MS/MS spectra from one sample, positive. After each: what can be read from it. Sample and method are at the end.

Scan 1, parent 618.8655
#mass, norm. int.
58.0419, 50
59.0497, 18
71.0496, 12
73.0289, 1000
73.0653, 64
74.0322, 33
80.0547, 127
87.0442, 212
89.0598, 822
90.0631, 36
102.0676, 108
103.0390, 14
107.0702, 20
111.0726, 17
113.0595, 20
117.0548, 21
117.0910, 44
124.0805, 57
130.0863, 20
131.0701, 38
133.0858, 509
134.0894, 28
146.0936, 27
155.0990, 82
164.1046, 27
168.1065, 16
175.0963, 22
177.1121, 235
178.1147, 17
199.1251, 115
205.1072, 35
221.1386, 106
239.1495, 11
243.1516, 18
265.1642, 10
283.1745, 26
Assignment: By mass alone: 89.0598 C4H9O2+, 87.0442 C4H7O2+, 73.0653 C4H9O+, 73.0289 C3H5O2+. Commonly read as 89.0598 (polyethylene glycol unit), though other structures fit. Formula: undetermined. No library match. The spectrum may be mixed. Retention time: 596 s. CE 30.

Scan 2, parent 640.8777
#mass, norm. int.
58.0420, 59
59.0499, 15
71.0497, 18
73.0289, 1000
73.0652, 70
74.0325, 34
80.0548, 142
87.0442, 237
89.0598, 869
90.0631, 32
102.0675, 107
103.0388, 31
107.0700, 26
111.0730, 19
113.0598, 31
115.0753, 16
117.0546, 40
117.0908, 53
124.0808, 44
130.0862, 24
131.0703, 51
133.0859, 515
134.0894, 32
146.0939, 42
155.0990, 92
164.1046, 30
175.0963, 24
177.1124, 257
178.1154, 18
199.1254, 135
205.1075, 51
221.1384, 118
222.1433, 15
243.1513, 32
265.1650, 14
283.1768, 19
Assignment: By mass alone: 131.0703 C6H11O3+, 117.0908 C6H13O2+, 89.0598 C4H9O2+, 87.0442 C4H7O2+, 73.0652 C4H9O+, 73.0289 C3H5O2+. Commonly read as 89.0598 (polyethylene glycol unit), though other structures fit. Formula: undetermined. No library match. The spectrum may be mixed. Retention time: 602 s. CE 30.

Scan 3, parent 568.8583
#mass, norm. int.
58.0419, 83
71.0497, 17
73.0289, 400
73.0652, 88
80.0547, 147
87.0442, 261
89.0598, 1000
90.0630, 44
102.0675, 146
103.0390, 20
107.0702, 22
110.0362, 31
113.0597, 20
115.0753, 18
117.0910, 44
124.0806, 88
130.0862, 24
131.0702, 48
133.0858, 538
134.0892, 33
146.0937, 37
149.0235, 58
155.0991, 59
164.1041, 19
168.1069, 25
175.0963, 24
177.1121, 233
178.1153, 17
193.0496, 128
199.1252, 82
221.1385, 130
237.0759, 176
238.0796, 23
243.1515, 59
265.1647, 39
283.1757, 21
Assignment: By mass alone: 89.0598 C4H9O2+, 87.0442 C4H7O2+, 73.0652 C4H9O+, 73.0289 C3H5O2+. Commonly read as 89.0598 (polyethylene glycol unit), though other structures fit. Formula: undetermined. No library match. The spectrum may be mixed. Retention time: 637 s. CE 30.

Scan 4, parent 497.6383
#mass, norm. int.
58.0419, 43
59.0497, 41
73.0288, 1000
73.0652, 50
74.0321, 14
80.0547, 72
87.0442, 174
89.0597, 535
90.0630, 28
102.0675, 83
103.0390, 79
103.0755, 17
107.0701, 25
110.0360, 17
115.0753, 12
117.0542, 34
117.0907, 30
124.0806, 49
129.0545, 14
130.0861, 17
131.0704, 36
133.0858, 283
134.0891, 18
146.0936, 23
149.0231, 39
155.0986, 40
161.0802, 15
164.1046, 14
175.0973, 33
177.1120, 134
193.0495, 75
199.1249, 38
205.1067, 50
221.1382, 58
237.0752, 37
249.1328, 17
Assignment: By mass alone: 103.0390 C4H7O3+, 89.0597 C4H9O2+, 87.0442 C4H7O2+, 73.0288 C3H5O2+. Commonly read as 89.0597 (polyethylene glycol unit), though other structures fit. Formula: undetermined. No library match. The spectrum may be mixed. Retention time: 661 s. CE 30.

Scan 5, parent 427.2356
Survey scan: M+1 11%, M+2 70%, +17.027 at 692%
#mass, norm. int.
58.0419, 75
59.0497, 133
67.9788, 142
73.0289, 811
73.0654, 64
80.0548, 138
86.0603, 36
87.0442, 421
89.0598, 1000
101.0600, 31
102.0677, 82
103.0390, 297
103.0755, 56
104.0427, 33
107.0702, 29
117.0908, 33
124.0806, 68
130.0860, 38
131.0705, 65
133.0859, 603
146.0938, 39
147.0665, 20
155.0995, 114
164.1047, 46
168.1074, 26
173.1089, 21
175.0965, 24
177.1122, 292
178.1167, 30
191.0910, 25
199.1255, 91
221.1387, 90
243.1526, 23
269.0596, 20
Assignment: By mass alone: 131.0705 C6H11O3+, 103.0755 C5H11O2+, 103.0390 C4H7O3+, 89.0598 C4H9O2+, 87.0442 C4H7O2+, 73.0654 C4H9O+, 73.0289 C3H5O2+, 59.0497 C3H7O+. Commonly read as 89.0598 (polyethylene glycol unit), though other structures fit. Formula: undetermined. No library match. Retention time: 547 s. CE 30.

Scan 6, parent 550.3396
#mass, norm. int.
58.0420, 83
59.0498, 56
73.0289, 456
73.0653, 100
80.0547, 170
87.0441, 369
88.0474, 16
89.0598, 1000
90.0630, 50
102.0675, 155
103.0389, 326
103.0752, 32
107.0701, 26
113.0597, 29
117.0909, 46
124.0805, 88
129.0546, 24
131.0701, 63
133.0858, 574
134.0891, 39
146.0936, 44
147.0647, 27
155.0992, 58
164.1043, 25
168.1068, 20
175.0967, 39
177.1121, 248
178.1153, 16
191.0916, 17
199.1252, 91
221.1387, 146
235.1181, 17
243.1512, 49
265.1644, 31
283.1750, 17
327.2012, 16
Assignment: By mass alone: 131.0701 C6H11O3+, 103.0389 C4H7O3+, 89.0598 C4H9O2+, 87.0441 C4H7O2+, 73.0653 C4H9O+, 73.0289 C3H5O2+, 59.0498 C3H7O+. Commonly read as 89.0598 (polyethylene glycol unit), though other structures fit. Formula: undetermined. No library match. The spectrum may be mixed. Retention time: 638 s. CE 30.

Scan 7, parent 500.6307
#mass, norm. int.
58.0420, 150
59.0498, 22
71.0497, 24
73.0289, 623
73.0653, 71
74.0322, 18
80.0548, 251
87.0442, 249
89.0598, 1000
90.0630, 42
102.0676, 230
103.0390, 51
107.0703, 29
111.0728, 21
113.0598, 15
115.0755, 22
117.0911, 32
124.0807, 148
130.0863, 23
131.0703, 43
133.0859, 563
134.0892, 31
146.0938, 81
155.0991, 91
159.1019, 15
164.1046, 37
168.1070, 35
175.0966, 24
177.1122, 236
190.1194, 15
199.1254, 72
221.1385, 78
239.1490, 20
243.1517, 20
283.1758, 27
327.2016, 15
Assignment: By mass alone: 103.0390 C4H7O3+, 89.0598 C4H9O2+, 87.0442 C4H7O2+, 73.0653 C4H9O+, 73.0289 C3H5O2+. Commonly read as 89.0598 (polyethylene glycol unit), though other structures fit. Formula: undetermined. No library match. The spectrum may be mixed. Retention time: 623 s. CE 30.

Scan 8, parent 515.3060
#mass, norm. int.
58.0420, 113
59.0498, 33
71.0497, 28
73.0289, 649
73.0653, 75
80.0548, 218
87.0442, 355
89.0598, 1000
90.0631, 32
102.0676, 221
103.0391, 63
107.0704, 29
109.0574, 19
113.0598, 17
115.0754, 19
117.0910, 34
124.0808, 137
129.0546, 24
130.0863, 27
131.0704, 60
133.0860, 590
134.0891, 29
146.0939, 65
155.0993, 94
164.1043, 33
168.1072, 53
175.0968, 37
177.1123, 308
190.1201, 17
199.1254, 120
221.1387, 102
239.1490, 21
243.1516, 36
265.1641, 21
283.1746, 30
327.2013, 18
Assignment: Ion formula probably C23H47O12+. The spectrum may be mixed. Retention time: 627 s. CE 30.
Peak formulas, by exact mass: 73.0289 C3H5O2+; 73.0653 C4H9O+; 87.0442 C4H7O2+; 89.0598 C4H9O2+; 103.0391 C4H7O3+; 131.0704 C6H11O3+; 177.1123 C8H17O4+; 221.1387 C10H21O5+

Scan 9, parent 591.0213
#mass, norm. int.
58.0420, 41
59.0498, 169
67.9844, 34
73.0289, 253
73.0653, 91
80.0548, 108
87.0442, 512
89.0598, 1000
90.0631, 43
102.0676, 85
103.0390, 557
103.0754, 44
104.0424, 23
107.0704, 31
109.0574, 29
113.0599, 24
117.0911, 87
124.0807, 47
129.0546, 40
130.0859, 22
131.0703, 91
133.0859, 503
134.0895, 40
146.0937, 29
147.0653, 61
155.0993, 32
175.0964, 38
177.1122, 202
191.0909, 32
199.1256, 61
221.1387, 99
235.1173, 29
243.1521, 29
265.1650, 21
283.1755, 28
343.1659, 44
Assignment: By mass alone: 147.0653 C6H11O4+, 131.0703 C6H11O3+, 117.0911 C6H13O2+, 103.0390 C4H7O3+, 89.0598 C4H9O2+, 87.0442 C4H7O2+, 73.0653 C4H9O+, 73.0289 C3H5O2+, 59.0498 C3H7O+. Commonly read as 89.0598 (polyethylene glycol unit), though other structures fit. Formula: undetermined. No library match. The spectrum may be mixed. Retention time: 610 s. CE 30.

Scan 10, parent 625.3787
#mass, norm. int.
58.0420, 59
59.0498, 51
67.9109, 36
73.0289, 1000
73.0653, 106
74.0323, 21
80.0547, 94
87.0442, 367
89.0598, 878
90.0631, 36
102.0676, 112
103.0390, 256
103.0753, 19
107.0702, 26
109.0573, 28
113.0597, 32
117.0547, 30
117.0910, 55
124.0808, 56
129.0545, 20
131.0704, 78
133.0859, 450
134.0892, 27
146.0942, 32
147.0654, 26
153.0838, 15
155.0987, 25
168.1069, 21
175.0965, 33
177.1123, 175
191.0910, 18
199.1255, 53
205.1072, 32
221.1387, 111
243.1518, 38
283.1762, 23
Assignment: Ranked ion formulas (unconfirmed): C30H57O13+ (score 0.73, explains 82%). The first would be C30H56O13 as [M+H]+. Under C30H57O13+: peaks explained: 221.1387 C10H21O5+, 177.1123 C8H17O4+, 131.0704 C6H11O3+, 117.0910 C6H13O2+, 103.0390 C4H7O3+, 89.0598 C4H9O2+, 87.0442 C4H7O2+, 73.0653 C4H9O+, 73.0289 C3H5O2+, 59.0498 C3H7O+. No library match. The spectrum may be mixed. Retention time: 652 s. CE 30.

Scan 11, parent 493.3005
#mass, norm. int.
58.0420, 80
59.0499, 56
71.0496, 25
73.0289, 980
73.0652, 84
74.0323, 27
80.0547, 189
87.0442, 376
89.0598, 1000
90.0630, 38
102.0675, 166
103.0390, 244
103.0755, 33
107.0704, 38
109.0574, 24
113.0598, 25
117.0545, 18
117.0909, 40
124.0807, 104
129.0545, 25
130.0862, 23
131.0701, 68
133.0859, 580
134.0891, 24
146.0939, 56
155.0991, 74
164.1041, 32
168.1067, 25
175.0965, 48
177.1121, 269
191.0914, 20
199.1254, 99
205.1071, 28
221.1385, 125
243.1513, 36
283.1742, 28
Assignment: By mass alone: 131.0701 C6H11O3+, 103.0390 C4H7O3+, 89.0598 C4H9O2+, 87.0442 C4H7O2+, 73.0652 C4H9O+, 73.0289 C3H5O2+, 59.0499 C3H7O+. Commonly read as 89.0598 (polyethylene glycol unit), though other structures fit. Formula: undetermined. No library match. The spectrum may be mixed. Retention time: 621 s. CE 30.

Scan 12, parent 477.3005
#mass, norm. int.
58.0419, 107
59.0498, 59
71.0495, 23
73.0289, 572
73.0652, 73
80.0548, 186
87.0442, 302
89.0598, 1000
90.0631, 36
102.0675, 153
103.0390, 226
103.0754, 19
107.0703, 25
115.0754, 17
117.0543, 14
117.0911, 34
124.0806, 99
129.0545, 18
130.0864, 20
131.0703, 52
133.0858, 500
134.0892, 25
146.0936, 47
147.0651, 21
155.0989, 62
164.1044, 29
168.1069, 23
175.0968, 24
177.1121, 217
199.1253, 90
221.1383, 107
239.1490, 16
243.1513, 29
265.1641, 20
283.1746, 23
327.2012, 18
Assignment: By mass alone: 131.0703 C6H11O3+, 103.0390 C4H7O3+, 89.0598 C4H9O2+, 87.0442 C4H7O2+, 73.0652 C4H9O+, 73.0289 C3H5O2+, 59.0498 C3H7O+. Commonly read as 89.0598 (polyethylene glycol unit), though other structures fit. Formula: undetermined. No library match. The spectrum may be mixed. Retention time: 617 s. CE 30.

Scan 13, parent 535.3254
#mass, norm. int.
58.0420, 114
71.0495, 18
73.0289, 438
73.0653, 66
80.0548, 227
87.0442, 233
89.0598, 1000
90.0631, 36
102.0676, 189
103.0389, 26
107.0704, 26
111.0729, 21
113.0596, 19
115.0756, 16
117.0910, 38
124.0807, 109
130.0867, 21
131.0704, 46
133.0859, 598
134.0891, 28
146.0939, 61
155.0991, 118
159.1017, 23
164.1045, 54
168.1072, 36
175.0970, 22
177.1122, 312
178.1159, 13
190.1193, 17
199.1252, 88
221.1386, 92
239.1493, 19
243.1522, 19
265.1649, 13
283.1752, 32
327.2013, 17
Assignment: Reads as multiply charged ion. This ion alone may not settle the call. The spectrum may be mixed. Retention time: 591 s. CE 30.

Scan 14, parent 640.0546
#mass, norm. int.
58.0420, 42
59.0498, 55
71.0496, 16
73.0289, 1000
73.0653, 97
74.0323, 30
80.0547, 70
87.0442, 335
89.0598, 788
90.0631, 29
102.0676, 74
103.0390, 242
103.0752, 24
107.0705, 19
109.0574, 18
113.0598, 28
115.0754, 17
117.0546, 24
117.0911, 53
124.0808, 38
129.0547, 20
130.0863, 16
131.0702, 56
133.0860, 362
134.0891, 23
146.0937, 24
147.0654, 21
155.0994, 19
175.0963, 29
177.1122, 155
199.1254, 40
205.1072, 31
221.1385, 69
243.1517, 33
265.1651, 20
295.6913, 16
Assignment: By mass alone: 131.0702 C6H11O3+, 117.0911 C6H13O2+, 103.0390 C4H7O3+, 89.0598 C4H9O2+, 87.0442 C4H7O2+, 73.0653 C4H9O+, 73.0289 C3H5O2+, 59.0498 C3H7O+. Commonly read as 89.0598 (polyethylene glycol unit), though other structures fit. Ranked ion formulas (unconfirmed): C21H23NO20P+ (score 0.13, explains 88%). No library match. The spectrum may be mixed. Retention time: 654 s. CE 30.

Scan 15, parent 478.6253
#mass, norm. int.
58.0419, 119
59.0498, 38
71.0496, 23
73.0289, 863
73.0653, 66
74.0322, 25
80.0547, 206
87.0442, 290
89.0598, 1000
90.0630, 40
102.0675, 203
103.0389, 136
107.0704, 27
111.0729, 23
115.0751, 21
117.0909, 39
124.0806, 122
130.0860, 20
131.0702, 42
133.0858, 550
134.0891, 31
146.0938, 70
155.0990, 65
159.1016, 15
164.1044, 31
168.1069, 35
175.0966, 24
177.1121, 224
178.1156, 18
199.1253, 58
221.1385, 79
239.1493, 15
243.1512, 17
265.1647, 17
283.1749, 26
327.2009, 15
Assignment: By mass alone: 103.0389 C4H7O3+, 89.0598 C4H9O2+, 87.0442 C4H7O2+, 73.0653 C4H9O+, 73.0289 C3H5O2+. Commonly read as 89.0598 (polyethylene glycol unit), though other structures fit. Formula: undetermined. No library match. The spectrum may be mixed. Retention time: 617 s. CE 30.

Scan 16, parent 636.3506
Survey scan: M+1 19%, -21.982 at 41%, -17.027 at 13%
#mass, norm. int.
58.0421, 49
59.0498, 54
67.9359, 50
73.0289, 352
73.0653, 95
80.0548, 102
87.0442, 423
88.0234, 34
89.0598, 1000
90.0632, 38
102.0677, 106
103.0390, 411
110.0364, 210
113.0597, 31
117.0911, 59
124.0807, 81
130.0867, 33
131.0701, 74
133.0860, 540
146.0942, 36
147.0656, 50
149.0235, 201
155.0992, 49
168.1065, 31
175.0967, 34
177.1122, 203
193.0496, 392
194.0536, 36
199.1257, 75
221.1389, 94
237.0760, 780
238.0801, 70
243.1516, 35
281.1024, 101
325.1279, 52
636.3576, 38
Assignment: By mass alone: 131.0701 C6H11O3+, 117.0911 C6H13O2+, 103.0390 C4H7O3+, 89.0598 C4H9O2+, 87.0442 C4H7O2+, 73.0653 C4H9O+, 73.0289 C3H5O2+, 59.0498 C3H7O+. Commonly read as 89.0598 (polyethylene glycol unit), though other structures fit. Ranked ion formulas (unconfirmed): C35H51NNaO8+ (score 0.15, explains 91%). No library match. Retention time: 654 s. CE 30.

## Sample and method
Mass spectrometer: Thermo Scientific Q Exactive Plus
